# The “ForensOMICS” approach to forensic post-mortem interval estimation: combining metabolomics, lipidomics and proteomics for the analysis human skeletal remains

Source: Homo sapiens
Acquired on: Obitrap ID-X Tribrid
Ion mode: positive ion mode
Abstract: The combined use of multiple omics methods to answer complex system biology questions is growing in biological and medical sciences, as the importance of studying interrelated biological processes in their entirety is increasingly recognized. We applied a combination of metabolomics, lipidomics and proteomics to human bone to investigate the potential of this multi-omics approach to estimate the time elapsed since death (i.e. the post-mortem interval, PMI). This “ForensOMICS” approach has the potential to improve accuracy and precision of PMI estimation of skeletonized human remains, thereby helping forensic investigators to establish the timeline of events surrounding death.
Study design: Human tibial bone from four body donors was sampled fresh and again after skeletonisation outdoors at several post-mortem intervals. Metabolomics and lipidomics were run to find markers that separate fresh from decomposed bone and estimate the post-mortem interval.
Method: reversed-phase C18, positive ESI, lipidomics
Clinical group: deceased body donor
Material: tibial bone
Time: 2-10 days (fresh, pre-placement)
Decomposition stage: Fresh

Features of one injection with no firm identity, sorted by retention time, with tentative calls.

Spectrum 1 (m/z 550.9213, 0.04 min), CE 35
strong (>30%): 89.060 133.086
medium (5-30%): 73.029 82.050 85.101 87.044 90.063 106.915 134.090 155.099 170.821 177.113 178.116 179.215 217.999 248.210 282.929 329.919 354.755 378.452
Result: By mass alone: 89.060 C4H9O2+, 87.044 C4H7O2+, 85.101 C6H13+, 73.029 C3H5O2+. Commonly read as 89.060 (polyethylene glycol unit), though other structures fit. No confident formula. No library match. The spectrum may be mixed.

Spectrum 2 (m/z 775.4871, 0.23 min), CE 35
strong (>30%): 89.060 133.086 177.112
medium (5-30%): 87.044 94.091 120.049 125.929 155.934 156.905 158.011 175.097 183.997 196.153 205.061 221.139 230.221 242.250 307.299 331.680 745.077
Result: By mass alone: 89.060 C4H9O2+, 87.044 C4H7O2+. Commonly read as 89.060 (polyethylene glycol unit), though other structures fit. No confident formula. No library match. The spectrum may be mixed.

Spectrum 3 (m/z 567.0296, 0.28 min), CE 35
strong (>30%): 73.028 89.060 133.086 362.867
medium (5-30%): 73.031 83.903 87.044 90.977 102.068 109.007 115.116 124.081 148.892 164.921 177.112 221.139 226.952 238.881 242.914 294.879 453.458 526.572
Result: Reads as inorganic or metal-containing ion. A better scan would help confirm this. The spectrum may be mixed.

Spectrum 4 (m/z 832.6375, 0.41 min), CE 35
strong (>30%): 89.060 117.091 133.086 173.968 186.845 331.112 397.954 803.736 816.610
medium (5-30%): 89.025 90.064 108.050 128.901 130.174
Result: By mass alone: 117.091 C6H13O2+, 89.060 C4H9O2+. Commonly read as 89.060 (polyethylene glycol unit), though other structures fit. No confident formula. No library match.

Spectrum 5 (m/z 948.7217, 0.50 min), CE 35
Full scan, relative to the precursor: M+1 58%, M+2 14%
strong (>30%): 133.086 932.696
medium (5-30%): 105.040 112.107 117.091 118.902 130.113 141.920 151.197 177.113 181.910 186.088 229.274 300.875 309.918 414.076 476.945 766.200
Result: By mass alone: 117.091 C6H13O2+. No confident formula. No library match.

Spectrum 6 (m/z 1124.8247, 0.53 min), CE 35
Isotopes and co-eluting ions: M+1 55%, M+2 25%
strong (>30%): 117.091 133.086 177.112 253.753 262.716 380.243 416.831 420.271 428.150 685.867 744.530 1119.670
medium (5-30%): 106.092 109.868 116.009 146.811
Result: By mass alone: 117.091 C6H13O2+. No confident formula. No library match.

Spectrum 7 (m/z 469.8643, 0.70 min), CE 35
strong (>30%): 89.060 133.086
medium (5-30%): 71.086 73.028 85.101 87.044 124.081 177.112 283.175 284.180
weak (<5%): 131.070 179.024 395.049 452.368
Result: By mass alone: 89.060 C4H9O2+, 87.044 C4H7O2+, 85.101 C6H13+, 73.028 C3H5O2+, 71.086 C5H11+. Commonly read as 89.060 (polyethylene glycol unit), though other structures fit. No confident formula. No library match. The spectrum may be mixed.

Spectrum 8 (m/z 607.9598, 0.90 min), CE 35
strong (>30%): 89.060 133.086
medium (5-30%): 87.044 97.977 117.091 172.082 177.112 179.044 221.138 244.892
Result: By mass alone: 117.091 C6H13O2+, 89.060 C4H9O2+, 87.044 C4H7O2+. Commonly read as 89.060 (polyethylene glycol unit), though other structures fit. No confident formula. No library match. The spectrum may be mixed.

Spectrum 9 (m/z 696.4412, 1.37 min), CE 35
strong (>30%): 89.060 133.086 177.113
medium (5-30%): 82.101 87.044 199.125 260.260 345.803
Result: [M+NH4]+ of C30H62O16, probably HO-PEG15-OH, OCCOCCOCCOCCOCCOCCOCCOCCOCCOCCOCCOCCOCCOCCOCCO.
Peak formulas, by exact mass: 87.044 = C4H7O2+ | 89.060 = C4H9O2+ | 177.113 = C8H17O4+
Chance of each structure for C30H62O16 [M+NH4]+: HO-PEG15-OH, OCCOCCOCCOCCOCCOCCOCCOCCOCCOCCOCCOCCOCCOCCOCCO 87% | other 13%

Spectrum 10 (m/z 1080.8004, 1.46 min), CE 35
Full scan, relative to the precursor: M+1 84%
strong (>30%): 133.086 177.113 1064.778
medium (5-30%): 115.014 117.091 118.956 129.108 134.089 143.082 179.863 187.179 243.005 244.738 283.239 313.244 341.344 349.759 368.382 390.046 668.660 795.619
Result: Tentative composition C54H114NO19+. This spectrum alone may not be enough to confirm it.

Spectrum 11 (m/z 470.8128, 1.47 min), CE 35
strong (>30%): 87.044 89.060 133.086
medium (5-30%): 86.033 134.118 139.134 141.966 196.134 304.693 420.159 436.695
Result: By mass alone: 89.060 C4H9O2+, 87.044 C4H7O2+. Commonly read as 89.060 (polyethylene glycol unit), though other structures fit. No confident formula. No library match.

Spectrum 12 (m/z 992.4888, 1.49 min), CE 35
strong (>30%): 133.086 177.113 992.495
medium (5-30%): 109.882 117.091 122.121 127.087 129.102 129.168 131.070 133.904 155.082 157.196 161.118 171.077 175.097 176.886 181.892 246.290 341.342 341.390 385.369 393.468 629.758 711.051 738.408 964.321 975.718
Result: By mass alone: 171.077 C7H11N2O3+, 155.082 C7H11N2O2+, 131.070 C6H11O3+, 129.102 C6H13N2O+, 127.087 C6H11N2O+, 117.091 C6H13O2+. No confident formula. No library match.

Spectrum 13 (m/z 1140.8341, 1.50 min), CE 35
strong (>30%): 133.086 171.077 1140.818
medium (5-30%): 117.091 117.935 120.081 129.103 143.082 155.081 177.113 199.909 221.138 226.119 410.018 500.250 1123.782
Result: By mass alone: 171.077 C7H11N2O3+, 155.081 C7H11N2O2+, 143.082 C6H11N2O2+, 129.103 C6H13N2O+, 120.081 C8H10N+, 117.091 C6H13O2+. Commonly read as 120.081 (phenylalanine immonium), though other structures fit. No confident formula. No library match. The spectrum may be mixed.

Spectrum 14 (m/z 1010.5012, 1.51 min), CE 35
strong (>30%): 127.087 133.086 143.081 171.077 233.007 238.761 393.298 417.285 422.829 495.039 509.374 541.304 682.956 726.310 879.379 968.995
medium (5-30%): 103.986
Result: By mass alone: 171.077 C7H11N2O3+, 143.081 C6H11N2O2+, 127.087 C6H11N2O+. No confident formula. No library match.

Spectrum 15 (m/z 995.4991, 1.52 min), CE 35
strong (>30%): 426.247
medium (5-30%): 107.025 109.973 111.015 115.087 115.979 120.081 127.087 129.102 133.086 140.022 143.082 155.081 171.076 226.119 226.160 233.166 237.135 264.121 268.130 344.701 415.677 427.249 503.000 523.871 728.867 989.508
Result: By mass alone: 171.076 C7H11N2O3+, 155.081 C7H11N2O2+, 143.082 C6H11N2O2+, 129.102 C6H13N2O+, 127.087 C6H11N2O+, 120.081 C8H10N+, 115.087 C5H11N2O+. Commonly read as 120.081 (phenylalanine immonium), though other structures fit. No confident formula. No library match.

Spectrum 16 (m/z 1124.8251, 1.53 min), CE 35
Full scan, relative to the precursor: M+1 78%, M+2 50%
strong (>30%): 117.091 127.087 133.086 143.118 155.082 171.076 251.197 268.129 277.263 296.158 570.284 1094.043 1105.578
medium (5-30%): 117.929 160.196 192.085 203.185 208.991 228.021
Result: By mass alone: 171.076 C7H11N2O3+, 155.082 C7H11N2O2+, 143.118 C7H15N2O+, 127.087 C6H11N2O+, 117.091 C6H13O2+. No confident formula. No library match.

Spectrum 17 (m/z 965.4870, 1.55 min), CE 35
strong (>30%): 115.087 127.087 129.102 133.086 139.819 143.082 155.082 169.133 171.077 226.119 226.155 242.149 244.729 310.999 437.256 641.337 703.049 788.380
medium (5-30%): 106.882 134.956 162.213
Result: By mass alone: 171.077 C7H11N2O3+, 169.133 C9H17N2O+, 155.082 C7H11N2O2+, 143.082 C6H11N2O2+, 129.102 C6H13N2O+, 127.087 C6H11N2O+, 115.087 C5H11N2O+. No confident formula. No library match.

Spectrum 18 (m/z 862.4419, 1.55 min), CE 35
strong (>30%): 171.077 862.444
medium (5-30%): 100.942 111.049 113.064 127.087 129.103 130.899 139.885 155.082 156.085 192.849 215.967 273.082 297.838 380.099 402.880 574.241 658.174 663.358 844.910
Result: By mass alone: 171.077 C7H11N2O3+, 155.082 C7H11N2O2+, 129.103 C6H13N2O+, 127.087 C6H11N2O+. No confident formula. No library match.

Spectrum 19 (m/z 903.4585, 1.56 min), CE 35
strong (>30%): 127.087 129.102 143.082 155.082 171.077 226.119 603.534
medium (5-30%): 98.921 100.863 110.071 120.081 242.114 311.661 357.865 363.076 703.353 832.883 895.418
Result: By mass alone: 171.077 C7H11N2O3+, 155.082 C7H11N2O2+, 143.082 C6H11N2O2+, 129.102 C6H13N2O+, 127.087 C6H11N2O+, 120.081 C8H10N+, 110.071 C5H8N3+. Commonly read as 120.081 (phenylalanine immonium), 110.071 (histidine immonium), though other structures fit. No confident formula. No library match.
